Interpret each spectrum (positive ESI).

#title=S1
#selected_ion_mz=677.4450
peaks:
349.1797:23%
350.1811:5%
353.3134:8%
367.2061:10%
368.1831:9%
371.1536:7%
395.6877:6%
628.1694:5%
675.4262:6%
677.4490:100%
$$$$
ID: No confident formula. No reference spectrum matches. Retention 5.5 min.

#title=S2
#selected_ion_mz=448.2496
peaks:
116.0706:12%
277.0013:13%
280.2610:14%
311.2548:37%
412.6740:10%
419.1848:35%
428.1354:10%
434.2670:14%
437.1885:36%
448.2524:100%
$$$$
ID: Fragments with one fitting formula: 116.0706 C5H10NO2+. No confident formula. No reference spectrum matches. Retention 5.6 min.

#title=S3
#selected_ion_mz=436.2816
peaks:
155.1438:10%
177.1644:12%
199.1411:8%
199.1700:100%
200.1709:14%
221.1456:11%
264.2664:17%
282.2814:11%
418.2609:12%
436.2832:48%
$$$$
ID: Ion formula probably C21H43NO6P+. This scan alone may not settle the call. Retention 5.7 min.

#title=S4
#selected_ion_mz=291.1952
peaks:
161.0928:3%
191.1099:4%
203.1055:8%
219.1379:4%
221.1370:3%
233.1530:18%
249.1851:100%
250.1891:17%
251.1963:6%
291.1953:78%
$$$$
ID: The ion is C18H27O3+. This scan alone may not settle the call. Retention 5.7 min.

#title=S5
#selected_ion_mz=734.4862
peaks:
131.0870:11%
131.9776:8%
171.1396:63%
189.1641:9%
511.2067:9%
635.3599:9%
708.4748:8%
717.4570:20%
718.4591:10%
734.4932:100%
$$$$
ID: Precursor loses NH3 to 717.4570. No confident formula. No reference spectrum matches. Retention 5.1 min.

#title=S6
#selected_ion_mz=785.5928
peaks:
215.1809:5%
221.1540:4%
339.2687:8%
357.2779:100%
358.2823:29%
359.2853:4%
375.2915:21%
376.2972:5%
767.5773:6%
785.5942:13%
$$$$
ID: The ion is C48H81O8+. This scan alone may not settle the call. Retention 5.4 min.
Peak formulas, by exact mass: 785.5942 C48H81O8+ precursor | 767.5773 C48H79O7+ loss of H2O | 357.2779 C24H37O2+

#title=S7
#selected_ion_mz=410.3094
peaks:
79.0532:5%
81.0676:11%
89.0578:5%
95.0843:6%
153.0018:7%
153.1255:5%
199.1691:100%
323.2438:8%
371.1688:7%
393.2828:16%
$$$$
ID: C20H44NO7+; most likely C20H40O7 as [M+NH4]+. No structure assigned. This scan alone may not settle the call. Retention 5.6 min.
Structure candidates for C20H40O7 [M+NH4]+, most likely first: 0.33 CCCCCCCCCC(=O)OCCOCCOCCOCCOCCO | 0.67 other
Peak formulas, by exact mass: 393.2828 C20H41O7+ loss of NH3 | 199.1691 C12H23O2+ | 153.0018 C3H5O7+ | 95.0843 C7H11+ | 79.0532 C6H7+

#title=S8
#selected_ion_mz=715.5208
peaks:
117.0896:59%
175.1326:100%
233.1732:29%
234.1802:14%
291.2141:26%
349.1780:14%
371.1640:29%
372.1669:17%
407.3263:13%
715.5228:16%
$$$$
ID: Likely PPG (12), CC(O)COC(C)COC(C)COC(C)COC(C)COC(C)COC(C)COC(C)COC(C)COC(C)COC(C)COC(C)CO (C36H74O13, [M+H]+). Class: Organooxygen compounds. Retention 5.6 min.
Structure candidates for C36H74O13 [M+H]+, most likely first: 0.83 PPG (12), CC(O)COC(C)COC(C)COC(C)COC(C)COC(C)COC(C)COC(C)COC(C)COC(C)COC(C)COC(C)CO | 0.17 other
Peak formulas, by exact mass: 715.5228 C36H75O13+ precursor | 291.2141 C15H31O5+ | 233.1732 C12H25O4+ | 175.1326 C9H19O3+ | 117.0896 C6H13O2+

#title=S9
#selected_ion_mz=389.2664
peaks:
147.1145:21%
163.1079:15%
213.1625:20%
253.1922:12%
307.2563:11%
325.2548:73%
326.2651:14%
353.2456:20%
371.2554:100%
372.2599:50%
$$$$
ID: The ion is C24H37O4+. This scan alone may not settle the call. Retention 5.2 min.

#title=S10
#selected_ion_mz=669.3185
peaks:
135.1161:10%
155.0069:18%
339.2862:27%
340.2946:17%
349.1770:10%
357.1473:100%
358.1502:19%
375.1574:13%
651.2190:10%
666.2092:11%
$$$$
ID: Fragments with one fitting formula: 135.1161 C10H15+. No confident formula. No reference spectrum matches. Retention 5.3 min.

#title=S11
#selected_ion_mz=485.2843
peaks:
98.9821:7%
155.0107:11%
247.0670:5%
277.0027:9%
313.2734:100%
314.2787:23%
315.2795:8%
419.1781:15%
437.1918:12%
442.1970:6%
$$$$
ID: Likely the lipid LPG 16:0 (C22H45O9P, [M+H]+). Retention 5.6 min.
Peak formulas, by exact mass: 313.2734 C19H37O3+ | 155.0107 C3H8O5P+

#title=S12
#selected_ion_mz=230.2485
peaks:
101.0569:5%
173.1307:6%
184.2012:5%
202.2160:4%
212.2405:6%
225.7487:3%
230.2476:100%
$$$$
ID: Ion formula probably C14H32NO+. This scan alone may not settle the call. Retention 5.3 min.

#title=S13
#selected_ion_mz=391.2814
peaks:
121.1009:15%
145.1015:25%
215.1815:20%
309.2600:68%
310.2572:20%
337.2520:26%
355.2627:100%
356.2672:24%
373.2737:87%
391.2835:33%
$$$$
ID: Fragments with one fitting formula: 121.1009 C9H13+. No confident formula. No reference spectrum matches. Retention 5.2 min.

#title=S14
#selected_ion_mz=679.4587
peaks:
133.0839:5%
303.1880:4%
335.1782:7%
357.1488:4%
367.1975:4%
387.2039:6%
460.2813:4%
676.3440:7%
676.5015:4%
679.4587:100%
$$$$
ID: Ion formula probably C33H68NaO12+. This ion alone may not settle the call. Retention 5.3 min.

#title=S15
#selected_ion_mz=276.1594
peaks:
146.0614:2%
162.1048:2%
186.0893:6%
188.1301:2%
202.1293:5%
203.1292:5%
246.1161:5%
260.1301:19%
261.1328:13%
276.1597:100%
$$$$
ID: The ion is C16H22NO3+. This scan alone may not settle the call. Retention 5.7 min.

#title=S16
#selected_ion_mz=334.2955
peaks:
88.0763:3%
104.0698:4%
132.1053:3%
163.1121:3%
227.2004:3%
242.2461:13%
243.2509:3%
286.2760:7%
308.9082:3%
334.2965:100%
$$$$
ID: Fragments with one fitting formula: 104.0698 C4H10NO2+. No confident formula. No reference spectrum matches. Retention 5.3 min.

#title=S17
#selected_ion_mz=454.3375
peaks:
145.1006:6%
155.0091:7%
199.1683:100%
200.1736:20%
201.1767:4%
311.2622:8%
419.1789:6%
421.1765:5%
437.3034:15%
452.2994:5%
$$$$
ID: Likely CCCCCCCCCC(=O)OCCOCCOCCOCCOCCOCCO (C22H44O8, [M+NH4]+). Class: Fatty Acyls. This scan alone may not settle the call. Retention 5.6 min.
Structure candidates for C22H44O8 [M+NH4]+, most likely first: 0.72 CCCCCCCCCC(=O)OCCOCCOCCOCCOCCOCCO | 0.28 other
Peak formulas, by exact mass: 199.1683 C12H23O2+ (piece *CCOC(=O)CCCCCCCCC) | 145.1006 C11H13+

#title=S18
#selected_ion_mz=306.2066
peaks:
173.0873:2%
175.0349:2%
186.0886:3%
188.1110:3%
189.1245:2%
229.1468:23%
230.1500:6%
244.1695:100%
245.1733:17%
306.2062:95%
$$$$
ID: C18H28NO3+; most likely C18H27NO3 as [M+H]+. No structure assigned. This scan alone may not settle the call. Retention 5.7 min.
Structure candidates for C18H27NO3 [M+H]+, most likely first: 0.38 Droxypropine, CCC(=O)C1(c2ccccc2)CCN(CCOCCO)CC1 | 0.62 other
Peak formulas, by exact mass: 306.2062 C18H28NO3+ precursor | 244.1695 C16H22NO+ loss of C2H6O2

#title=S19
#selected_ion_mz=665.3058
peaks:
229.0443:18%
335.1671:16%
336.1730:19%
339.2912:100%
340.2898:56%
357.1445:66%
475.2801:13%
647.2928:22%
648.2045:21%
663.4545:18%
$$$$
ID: Precursor loses H2O to 647.2928. No confident formula. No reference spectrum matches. Retention 5.2 min.

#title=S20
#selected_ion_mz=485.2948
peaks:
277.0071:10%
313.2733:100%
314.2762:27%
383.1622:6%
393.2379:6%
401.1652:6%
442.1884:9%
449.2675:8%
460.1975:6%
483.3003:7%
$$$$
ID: Ion formula probably C26H45O6S+. This scan alone may not settle the call. Retention 5.5 min.
Peak formulas, by exact mass: 313.2733 C19H37O3+

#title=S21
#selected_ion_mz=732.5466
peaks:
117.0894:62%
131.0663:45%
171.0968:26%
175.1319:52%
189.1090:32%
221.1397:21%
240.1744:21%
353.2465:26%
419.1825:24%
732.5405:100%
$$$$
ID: Ion formula probably C36H78NO13+. This scan alone may not settle the call. Much of the strong signal is not assigned to this ion. Retention 5.6 min.

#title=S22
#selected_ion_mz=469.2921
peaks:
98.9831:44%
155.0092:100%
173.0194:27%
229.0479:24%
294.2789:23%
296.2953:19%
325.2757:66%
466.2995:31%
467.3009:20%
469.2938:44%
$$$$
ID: A weak lead: LPG O-16:1, C22H45O8P, [M+H]+. Retention 5.7 min.

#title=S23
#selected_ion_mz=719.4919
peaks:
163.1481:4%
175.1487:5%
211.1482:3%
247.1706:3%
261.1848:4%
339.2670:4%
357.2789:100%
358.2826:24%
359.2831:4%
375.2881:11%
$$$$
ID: Ion formula probably C36H72NaO12+. This ion alone may not settle the call. Retention 5.4 min.
Peak formulas, by exact mass: 375.2881 C24H39O3+ | 357.2789 C24H37O2+

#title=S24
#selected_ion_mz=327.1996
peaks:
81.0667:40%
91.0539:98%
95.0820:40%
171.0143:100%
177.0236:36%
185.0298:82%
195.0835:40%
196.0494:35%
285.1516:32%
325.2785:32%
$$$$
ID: Precursor loses C3H6 to 285.1516. Fragments with one fitting formula: 91.0539 C7H7+. No confident formula. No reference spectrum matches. Retention 5.5 min.

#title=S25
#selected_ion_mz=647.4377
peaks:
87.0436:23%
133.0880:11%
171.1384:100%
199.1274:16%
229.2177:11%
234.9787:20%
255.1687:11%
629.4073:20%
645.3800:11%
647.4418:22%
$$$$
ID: Fragments with one fitting formula: 87.0436 C4H7O2+. No confident formula. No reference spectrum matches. Retention 5.1 min.

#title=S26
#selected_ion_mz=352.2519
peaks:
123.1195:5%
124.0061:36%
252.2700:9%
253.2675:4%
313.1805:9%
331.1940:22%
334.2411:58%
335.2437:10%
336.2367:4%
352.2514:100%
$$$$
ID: C17H38NO4S+; most likely C17H37NO4S as [M+H]+. No structure assigned. Class: Organic sulfonic acids and derivatives. Retention 5.4 min.
Structure candidates for C17H37NO4S [M+H]+, most likely first: 0.38 Capnine, CC(C)CCCCCCCCCCCC(O)C(N)CS(=O)(=O)O | 0.62 other
Peak formulas, by exact mass: 352.2514 C17H38NO4S+ precursor | 334.2411 C17H36NO3S+ loss of H2O | 124.0061 C2H6NO3S+

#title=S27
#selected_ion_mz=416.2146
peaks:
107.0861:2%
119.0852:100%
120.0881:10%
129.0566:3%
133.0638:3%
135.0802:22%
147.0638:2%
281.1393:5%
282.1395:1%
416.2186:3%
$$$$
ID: Fragments with one fitting formula: 135.0802 C9H11O+, 119.0852 C9H11+. No confident formula. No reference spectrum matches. Retention 5.3 min.

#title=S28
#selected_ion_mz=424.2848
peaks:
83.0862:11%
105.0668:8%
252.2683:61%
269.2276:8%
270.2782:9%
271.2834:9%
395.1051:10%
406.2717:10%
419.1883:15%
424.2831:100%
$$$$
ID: Ion formula probably C27H38NO3+. Retention 5.7 min.

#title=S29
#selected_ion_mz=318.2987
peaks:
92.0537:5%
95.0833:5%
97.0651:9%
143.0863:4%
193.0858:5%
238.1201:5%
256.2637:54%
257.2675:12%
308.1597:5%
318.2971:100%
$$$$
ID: The ion is C18H40NO3+. This scan alone may not settle the call. Retention 5.3 min.

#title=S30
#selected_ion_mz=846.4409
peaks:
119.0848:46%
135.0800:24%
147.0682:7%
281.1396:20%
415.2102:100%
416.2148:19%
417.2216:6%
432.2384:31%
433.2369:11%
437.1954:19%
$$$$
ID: Fragments with one fitting formula: 135.0800 C9H11O+, 119.0848 C9H11+. No confident formula. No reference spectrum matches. Retention 5.2 min.

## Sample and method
Organism or sample type: Homo sapiens
Acquired on: maXis impact HD
This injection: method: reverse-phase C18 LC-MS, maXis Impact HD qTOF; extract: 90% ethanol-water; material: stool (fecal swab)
Dataset: American Gut Phase 1 - Metabolomics
Keywords: human, stool, fecal, metabolome
